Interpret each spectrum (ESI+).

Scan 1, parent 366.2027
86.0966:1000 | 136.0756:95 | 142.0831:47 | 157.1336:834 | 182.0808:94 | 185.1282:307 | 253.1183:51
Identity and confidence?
Tentatively Ala-Ile-Tyr, CCC(C)C(NC(=O)C(C)N)C(=O)NC(Cc1ccc(O)cc1)C(=O)O or a related isomer (C18H27N3O5, [M+H]+). Class: Polypeptides. This scan alone may not settle the call. Estimated probability 0.52. Retention 129 s.
Ranked candidates for C18H27N3O5 [M+H]+: Ile-Ala-Tyr, CCC(C)C(N)C(=O)NC(C)C(=O)NC(Cc1ccc(O)cc1)C(=O)O (14%); Ala-Ile-Tyr, CCC(C)C(NC(=O)C(C)N)C(=O)NC(Cc1ccc(O)cc1)C(=O)O (8%); Leu-Ala-Tyr, CC(C)CC(N)C(=O)NC(C)C(=O)NC(Cc1ccc(O)cc1)C(=O)O (5%); something else (73%)
Peak assignments: 86.0966 C5H12N+; 136.0756 C8H10NO+; 157.1336 C8H17N2O+; 182.0808 C9H12NO3+ (C9H16N2O2 lost); 185.1282 C9H17N2O2+ (C9H11NO3 lost); 253.1183 C12H17N2O4+ (C6H11NO lost)

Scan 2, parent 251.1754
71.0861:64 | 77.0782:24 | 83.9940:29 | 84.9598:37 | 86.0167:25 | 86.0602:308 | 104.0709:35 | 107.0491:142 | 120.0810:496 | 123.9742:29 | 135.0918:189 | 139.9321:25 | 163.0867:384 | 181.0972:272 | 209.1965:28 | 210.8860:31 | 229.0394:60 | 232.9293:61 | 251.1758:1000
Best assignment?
Likely formula C14H22N2O2 ([M+H]+, ion C14H23N2O2+). Estimated probability 0.88. Retention 129 s.
Peak assignments: 71.0861 C5H11+ (C9H12N2O2 lost); 86.0602 C4H8NO+ (C10H15NO lost); 104.0709 C4H10NO2+ (C10H13N lost); 107.0491 C7H7O+ (C7H16N2O lost); 120.0810 C8H10N+ (C6H13NO2 lost); 135.0918 C8H11N2+ (C6H12O2 lost); 163.0867 C9H11N2O+ (C5H12O lost); 181.0972 C9H13N2O2+ (C5H10 lost); 251.1758 precursor

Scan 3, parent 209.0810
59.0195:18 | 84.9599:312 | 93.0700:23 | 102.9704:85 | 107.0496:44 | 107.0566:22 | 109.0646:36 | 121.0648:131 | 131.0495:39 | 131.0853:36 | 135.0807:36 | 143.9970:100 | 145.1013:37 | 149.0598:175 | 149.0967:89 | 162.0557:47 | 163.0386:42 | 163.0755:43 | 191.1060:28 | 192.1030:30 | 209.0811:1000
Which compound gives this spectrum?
Ion formula probably C11H13O4+. This scan alone may not settle the call. Estimated probability 0.87. Retention 127 s.
Peak assignments: 93.0700 C7H9+ (C4H4O4 lost); 107.0496 C7H7O+ (C4H6O3 lost); 109.0646 C7H9O+ (C4H4O3 lost); 121.0648 C8H9O+ (C3H4O3 lost); 131.0495 C9H7O+ (C2H6O3 lost); 131.0853 C10H11+ (CH2O4 lost); 135.0807 C9H11O+ (C2H2O3 lost); 149.0598 C9H9O2+ (C2H4O2 lost); 163.0386 C9H7O3+ (C2H6O lost); 163.0755 C10H11O2+ (CH2O2 lost); 209.0811 precursor

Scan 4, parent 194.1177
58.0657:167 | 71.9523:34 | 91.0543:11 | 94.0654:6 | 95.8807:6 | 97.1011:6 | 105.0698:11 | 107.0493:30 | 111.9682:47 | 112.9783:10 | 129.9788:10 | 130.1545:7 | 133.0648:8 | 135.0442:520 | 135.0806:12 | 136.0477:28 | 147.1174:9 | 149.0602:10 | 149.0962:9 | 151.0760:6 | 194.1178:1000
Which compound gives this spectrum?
Tentatively (4-carboxyphenyl)methyl-trimethylazanium, C[N+](C)(C)Cc1ccc(C(=O)O)cc1 or a related isomer (C11H16NO2, [M]+). Estimated probability 0.52. Retention 130 s.
Ranked candidates for C11H16NO2 [M]+: (4-carboxyphenyl)methyl-trimethylazanium, C[N+](C)(C)Cc1ccc(C(=O)O)cc1 (48%); (3-carboxyphenyl)methyl-trimethylazanium, C[N+](C)(C)Cc1cccc(C(=O)O)c1 (6%); something else (46%)
Peak assignments: 58.0657 C3H8N+ (C8H8O2 lost); 107.0493 C7H7O+ (C4H9NO lost); 135.0442 C8H7O2+ (C3H9N lost); 194.1178 precursor

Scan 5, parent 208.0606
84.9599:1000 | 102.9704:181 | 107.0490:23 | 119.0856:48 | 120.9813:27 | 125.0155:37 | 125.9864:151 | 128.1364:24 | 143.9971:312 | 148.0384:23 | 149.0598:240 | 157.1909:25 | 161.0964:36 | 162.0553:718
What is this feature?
Likely formula C10H9NO4 ([M+H]+, ion C10H10NO4+). Some main peaks are unassigned, so the spectrum may be mixed. Retention 123 s.

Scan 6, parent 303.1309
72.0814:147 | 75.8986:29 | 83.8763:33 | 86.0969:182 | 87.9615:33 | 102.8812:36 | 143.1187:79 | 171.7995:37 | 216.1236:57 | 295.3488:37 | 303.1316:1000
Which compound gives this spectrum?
By mass alone: 143.1187 C7H15N2O+, 86.0969 C5H12N+, 72.0814 C4H10N+. Retention 133 s.

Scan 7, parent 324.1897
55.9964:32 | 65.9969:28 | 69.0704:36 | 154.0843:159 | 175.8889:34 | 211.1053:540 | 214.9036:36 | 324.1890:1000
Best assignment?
Ion formula probably C14H27N3NaO4+. Estimated probability 0.66. Retention 127 s.
Peak assignments: 65.9969 C3NO+; 69.0704 C5H9+; 154.0843 C6H13NNaO2+ (C8H14N2O2 lost); 211.1053 C8H16N2NaO3+ (C6H11NO lost); 324.1890 precursor

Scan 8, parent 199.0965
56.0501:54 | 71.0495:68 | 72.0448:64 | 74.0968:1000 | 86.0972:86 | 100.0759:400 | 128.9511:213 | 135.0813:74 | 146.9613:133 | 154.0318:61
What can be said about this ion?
Ion formula probably C10H15O4+. Another ion of the same compound would help confirm this. Some main peaks are unassigned, so the spectrum may be mixed. Retention 134 s.

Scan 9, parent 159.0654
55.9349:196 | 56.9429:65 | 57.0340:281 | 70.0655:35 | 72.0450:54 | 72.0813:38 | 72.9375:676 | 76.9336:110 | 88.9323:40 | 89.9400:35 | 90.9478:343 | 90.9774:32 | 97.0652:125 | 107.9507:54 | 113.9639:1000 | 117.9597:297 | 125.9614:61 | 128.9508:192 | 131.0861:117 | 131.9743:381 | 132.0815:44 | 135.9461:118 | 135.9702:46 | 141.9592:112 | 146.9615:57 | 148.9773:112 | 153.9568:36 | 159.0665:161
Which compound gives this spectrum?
Ion formula probably C7H11O4+. This spectrum alone may not be enough to confirm it. Some main peaks are unassigned, so the spectrum may be mixed. Retention 133 s.

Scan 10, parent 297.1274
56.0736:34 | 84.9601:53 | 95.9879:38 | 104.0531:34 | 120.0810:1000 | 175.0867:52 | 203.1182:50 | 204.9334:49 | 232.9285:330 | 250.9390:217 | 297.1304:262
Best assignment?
[M+H]+ of C14H20N2O3S; probably H-Phe-Met-OH, CSCCC(NC(=O)C(N)Cc1ccccc1)C(=O)O or a near isomer. Class: Carboxylic acids and derivatives. Estimated probability 0.73. Retention 133 s.
Ranked candidates for C14H20N2O3S [M+H]+: H-Phe-Met-OH, CSCCC(NC(=O)C(N)Cc1ccccc1)C(=O)O (73%); something else (27%)
Peak assignments: 120.0810 C8H10N+ (C6H11NO3S lost); 175.0867 C10H11N2O+ (C4H10O2S lost); 203.1182 C12H15N2O+ (C2H6O2S lost); 297.1304 precursor

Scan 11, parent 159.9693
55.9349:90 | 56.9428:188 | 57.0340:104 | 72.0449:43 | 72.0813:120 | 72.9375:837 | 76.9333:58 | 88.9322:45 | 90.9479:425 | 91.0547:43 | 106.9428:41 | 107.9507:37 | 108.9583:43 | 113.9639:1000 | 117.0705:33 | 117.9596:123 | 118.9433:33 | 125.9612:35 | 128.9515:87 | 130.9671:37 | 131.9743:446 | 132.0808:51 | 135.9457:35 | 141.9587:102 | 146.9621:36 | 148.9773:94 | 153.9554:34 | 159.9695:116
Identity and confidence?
Reads as inorganic or metal-containing ion. Estimated probability 0.80. Retention 132 s.

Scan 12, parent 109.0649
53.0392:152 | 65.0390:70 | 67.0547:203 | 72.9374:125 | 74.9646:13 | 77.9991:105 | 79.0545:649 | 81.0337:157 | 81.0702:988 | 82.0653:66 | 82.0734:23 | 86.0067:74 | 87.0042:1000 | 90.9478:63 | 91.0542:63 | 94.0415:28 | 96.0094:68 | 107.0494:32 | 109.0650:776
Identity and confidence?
The ion is C7H9O+. Estimated probability 1.00. Retention 130 s.
Peak assignments: 53.0392 C4H5+ (C3H4O lost); 65.0390 C5H5+ (C2H4O lost); 67.0547 C5H7+ (C2H2O lost); 79.0545 C6H7+ (CH2O lost); 81.0337 C5H5O+ (C2H4 lost); 81.0702 C6H9+ (CO lost); 91.0542 C7H7+ (H2O lost); 109.0650 precursor

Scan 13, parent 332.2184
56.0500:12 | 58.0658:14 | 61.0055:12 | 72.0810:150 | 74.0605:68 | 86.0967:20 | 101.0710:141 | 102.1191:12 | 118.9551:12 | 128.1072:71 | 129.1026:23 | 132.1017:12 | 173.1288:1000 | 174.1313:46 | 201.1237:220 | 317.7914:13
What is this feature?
Likely formula C15H29N3O5 ([M+H]+, ion C15H30N3O5+). Class: Carboxylic acids and derivatives. Estimated probability 1.00. Retention 125 s.
Ranked candidates for C15H29N3O5 [M+H]+: Thr-Val-Leu, CC(C)CC(NC(=O)C(NC(=O)C(N)C(C)O)C(C)C)C(=O)O (21%); Thr-Val-Ile, CCC(C)C(NC(=O)C(NC(=O)C(N)C(C)O)C(C)C)C(=O)O (9%); something else (70%)
Peak assignments: 72.0810 C4H10N+; 74.0605 C3H8NO+; 101.0710 C4H9N2O+; 128.1072 C7H14NO+; 173.1288 C8H17N2O2+ (C7H13NO3 lost); 201.1237 C9H17N2O3+ (C6H13NO2 lost)

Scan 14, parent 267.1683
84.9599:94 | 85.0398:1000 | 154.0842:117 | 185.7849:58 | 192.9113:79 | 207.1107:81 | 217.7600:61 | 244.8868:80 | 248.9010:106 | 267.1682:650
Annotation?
Likely formula C12H24N2O3 ([M+Na]+, ion C12H24N2NaO3+). Class: Carboxylic acids and derivatives. Another ion of the same compound would help confirm this. Estimated probability 0.88. Retention 127 s.
Peak assignments: 85.0398 C3H5N2O+ (C9H19NaO2 lost); 154.0842 C6H13NNaO2+ (C6H11NO lost); 207.1107 C9H16N2NaO2+ (C3H8O lost); 267.1682 precursor

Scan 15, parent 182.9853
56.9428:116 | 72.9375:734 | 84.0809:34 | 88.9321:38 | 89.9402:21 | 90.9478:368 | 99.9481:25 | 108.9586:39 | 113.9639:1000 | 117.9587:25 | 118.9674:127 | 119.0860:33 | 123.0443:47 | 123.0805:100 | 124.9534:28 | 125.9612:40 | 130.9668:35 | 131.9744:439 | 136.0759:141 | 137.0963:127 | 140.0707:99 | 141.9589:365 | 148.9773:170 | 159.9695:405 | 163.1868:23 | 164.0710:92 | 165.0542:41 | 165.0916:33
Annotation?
Reads as inorganic or metal-containing ion. Estimated probability 0.80. Retention 127 s.

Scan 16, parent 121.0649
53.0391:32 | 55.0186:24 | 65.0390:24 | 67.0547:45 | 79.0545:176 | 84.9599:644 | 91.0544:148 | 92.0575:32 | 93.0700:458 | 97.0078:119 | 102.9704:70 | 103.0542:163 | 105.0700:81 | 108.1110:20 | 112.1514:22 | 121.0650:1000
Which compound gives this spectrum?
The ion is C8H9O+. Estimated probability 0.96. Retention 135 s.
Peak assignments: 53.0391 C4H5+ (C4H4O lost); 67.0547 C5H7+ (C3H2O lost); 79.0545 C6H7+ (C2H2O lost); 91.0544 C7H7+ (CH2O lost); 93.0700 C7H9+ (CO lost); 103.0542 C8H7+ (H2O lost); 121.0650 precursor

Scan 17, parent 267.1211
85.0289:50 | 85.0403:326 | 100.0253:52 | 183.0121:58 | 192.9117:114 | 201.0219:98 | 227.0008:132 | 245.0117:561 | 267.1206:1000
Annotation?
By mass alone: 85.0403 C3H5N2O+, 85.0289 C4H5O2+. Retention 129 s.

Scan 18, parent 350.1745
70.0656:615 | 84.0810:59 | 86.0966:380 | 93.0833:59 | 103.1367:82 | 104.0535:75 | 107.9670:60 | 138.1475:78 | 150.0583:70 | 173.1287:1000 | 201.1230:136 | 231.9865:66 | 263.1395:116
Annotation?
Likely formula C14H27N3O5S ([M+H]+, ion C14H28N3O5S+). Class: Carboxylic acids and derivatives. Estimated probability 0.95. Retention 132 s.
Ranked candidates for C14H27N3O5S [M+H]+: Ser-Ile-Met, CCC(C)C(NC(=O)C(N)CO)C(=O)NC(CCSC)C(=O)O (30%); Ser-Leu-Met, CSCCC(NC(=O)C(CC(C)C)NC(=O)C(N)CO)C(=O)O (16%); something else (54%)
Peak assignments: 70.0656 C4H8N+; 84.0810 C5H10N+; 86.0966 C5H12N+; 104.0535 C4H10NS+; 150.0583 C5H12NO2S+; 173.1287 C8H17N2O2+ (C6H11NO3S lost); 201.1230 C9H17N2O3+ (C5H11NO2S lost); 263.1395 C14H19N2O3+ (H9NO2S lost)

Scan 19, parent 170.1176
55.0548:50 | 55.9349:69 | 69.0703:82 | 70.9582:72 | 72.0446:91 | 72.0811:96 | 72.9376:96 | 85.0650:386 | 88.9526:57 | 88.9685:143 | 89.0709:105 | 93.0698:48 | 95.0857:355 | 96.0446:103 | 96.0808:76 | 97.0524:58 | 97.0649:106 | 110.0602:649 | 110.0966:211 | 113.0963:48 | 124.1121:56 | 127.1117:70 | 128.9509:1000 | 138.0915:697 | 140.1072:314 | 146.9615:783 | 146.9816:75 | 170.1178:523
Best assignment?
Likely formula C9H15NO2 ([M+H]+, ion C9H16NO2+). Estimated probability 0.75. Retention 131 s.
Peak assignments: 55.0548 C4H7+ (C5H9NO2 lost); 69.0703 C5H9+ (C4H7NO2 lost); 72.0446 C3H6NO+ (C6H10O lost); 72.0811 C4H10N+ (C5H6O2 lost); 85.0650 C5H9O+ (C4H7NO lost); 93.0698 C7H9+ (C2H7NO2 lost); 95.0857 C7H11+ (C2H5NO2 lost); 96.0446 C5H6NO+ (C4H10O lost); 96.0808 C6H10N+ (C3H6O2 lost); 97.0649 C6H9O+ (C3H7NO lost); 110.0602 C6H8NO+ (C3H8O lost); 110.0966 C7H12N+ (C2H4O2 lost); 113.0963 C7H13O+ (C2H3NO lost); 124.1121 C8H14N+ (CH2O2 lost); 127.1117 C8H15O+ (HNCO lost); 138.0915 C8H12NO+ (CH4O lost); 140.1072 C8H14NO+ (CH2O lost); 170.1178 precursor

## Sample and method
Organism: Rattus norvegicus
Mass spectrometer: Q Exactive
Preparation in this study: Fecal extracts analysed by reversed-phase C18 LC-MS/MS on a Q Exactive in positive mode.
Treatment: prebiotic diet
Material: feces
Setting: chronic disruption of rhythms
Title: ONR Primary - Rat - fecal
